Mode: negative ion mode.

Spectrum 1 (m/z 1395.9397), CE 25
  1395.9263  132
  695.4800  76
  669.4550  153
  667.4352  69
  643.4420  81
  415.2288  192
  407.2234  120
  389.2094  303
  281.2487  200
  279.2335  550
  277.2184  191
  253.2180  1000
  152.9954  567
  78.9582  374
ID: Ion formula probably C77H137O17P2-. Estimated probability 0.53. Eluted at 15.8 min.
Annotated peaks: 1395.9263 = C77H137O17P2- precursor; 415.2288 = C28H31O3-; 407.2234 = C26H31O4-; 281.2487 = C18H33O2-; 279.2335 = C18H31O2-; 277.2184 = C18H29O2-; 253.2180 = C16H29O2-; 152.9954 = C3H6O5P-

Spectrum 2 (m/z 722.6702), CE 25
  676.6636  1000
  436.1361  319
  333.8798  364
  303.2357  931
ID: Ion formula C45H88NO5-; adduct and structure open. Eluted at 15.8 min.

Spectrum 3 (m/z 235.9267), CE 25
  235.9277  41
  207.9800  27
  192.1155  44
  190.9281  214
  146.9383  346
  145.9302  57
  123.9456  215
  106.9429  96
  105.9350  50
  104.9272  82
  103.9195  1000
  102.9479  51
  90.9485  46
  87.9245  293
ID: Reads as inorganic or metal-containing ion. Estimated probability 0.80. Eluted at 15.8 min.

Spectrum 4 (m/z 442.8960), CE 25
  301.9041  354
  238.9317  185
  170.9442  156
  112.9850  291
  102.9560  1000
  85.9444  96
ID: Reads as inorganic or metal-containing ion. Estimated probability 0.80. Eluted at 15.8 min.

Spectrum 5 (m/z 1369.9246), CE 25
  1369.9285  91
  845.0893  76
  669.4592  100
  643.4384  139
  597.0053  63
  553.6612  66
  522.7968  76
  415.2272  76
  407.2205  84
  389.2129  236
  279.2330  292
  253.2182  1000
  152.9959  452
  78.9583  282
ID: C75H135O17P2-; most likely C75H136O17P2 as [M-H]-. No structure assigned. Likely class: Glycerophospholipids. Estimated probability 0.72. Eluted at 15.8 min.
Annotated peaks: 1369.9285 = C75H135O17P2- precursor; 415.2272 = C21H36O6P-; 389.2129 = C26H29O3-; 279.2330 = C18H31O2-; 253.2182 = C16H29O2-; 152.9959 = C3H6O5P-

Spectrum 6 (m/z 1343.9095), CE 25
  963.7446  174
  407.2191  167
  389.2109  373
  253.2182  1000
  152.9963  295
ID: A weak lead: CL 64:4, C73H134O17P2, [M-H]-. Estimated probability 0.58. Eluted at 15.8 min.
Annotated peaks: 389.2109 = C19H34O6P-; 253.2182 = C16H29O2-; 152.9963 = C3H6O5P-

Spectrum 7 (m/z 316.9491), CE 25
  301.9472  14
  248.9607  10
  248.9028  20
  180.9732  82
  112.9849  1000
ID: Reads as inorganic or metal-containing ion. Estimated probability 0.80. Eluted at 15.8 min.

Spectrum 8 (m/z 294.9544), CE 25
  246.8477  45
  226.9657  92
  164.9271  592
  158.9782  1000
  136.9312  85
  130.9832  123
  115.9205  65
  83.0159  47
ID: Reads as inorganic or metal-containing ion. Estimated probability 0.80. Eluted at 15.8 min.

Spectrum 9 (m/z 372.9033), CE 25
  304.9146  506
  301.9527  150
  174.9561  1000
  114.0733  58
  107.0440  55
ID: Reads as inorganic or metal-containing ion. A better scan would help confirm this. Estimated probability 0.78. Eluted at 15.8 min.

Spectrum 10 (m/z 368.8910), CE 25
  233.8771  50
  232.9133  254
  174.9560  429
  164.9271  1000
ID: Reads as inorganic or metal-containing ion. Estimated probability 0.80. Eluted at 15.8 min.

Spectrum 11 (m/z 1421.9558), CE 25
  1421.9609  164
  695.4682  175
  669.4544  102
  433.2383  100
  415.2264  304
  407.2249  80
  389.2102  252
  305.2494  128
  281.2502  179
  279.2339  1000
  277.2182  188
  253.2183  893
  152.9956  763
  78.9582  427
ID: C79H139O17P2-; most likely C79H140O17P2 as [M-H]-. No structure assigned. Estimated probability 0.71. Eluted at 15.8 min.
Annotated peaks: 1421.9609 = C79H139O17P2- precursor; 433.2383 = C21H38O7P-; 415.2264 = C21H36O6P-; 407.2249 = C26H31O4-; 389.2102 = C19H34O6P-; 305.2494 = C20H33O2-; 281.2502 = C18H33O2-; 279.2339 = C18H31O2-; 277.2182 = C18H29O2-; 253.2183 = C16H29O2-; 152.9956 = C3H6O5P-

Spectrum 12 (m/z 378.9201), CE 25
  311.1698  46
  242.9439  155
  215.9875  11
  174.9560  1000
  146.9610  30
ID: Reads as inorganic or metal-containing ion. Estimated probability 0.80. Eluted at 15.8 min.

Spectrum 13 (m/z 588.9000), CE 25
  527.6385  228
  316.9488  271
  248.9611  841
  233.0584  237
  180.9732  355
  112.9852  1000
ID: Reads as inorganic or metal-containing ion. Estimated probability 0.80. Eluted at 15.8 min.

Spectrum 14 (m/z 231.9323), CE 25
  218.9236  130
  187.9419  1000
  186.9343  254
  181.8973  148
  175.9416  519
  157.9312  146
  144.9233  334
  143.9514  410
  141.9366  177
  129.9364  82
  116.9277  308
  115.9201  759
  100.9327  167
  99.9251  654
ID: Reads as inorganic or metal-containing ion. Estimated probability 0.80. Eluted at 15.8 min.

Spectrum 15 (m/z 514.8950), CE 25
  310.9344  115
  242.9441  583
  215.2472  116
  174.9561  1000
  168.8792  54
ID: Reads as inorganic or metal-containing ion. Estimated probability 0.80. Eluted at 15.8 min.

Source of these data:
Species: Homo sapiens
MS platform: ABI Sciex 6600 TripleTOF
Preparation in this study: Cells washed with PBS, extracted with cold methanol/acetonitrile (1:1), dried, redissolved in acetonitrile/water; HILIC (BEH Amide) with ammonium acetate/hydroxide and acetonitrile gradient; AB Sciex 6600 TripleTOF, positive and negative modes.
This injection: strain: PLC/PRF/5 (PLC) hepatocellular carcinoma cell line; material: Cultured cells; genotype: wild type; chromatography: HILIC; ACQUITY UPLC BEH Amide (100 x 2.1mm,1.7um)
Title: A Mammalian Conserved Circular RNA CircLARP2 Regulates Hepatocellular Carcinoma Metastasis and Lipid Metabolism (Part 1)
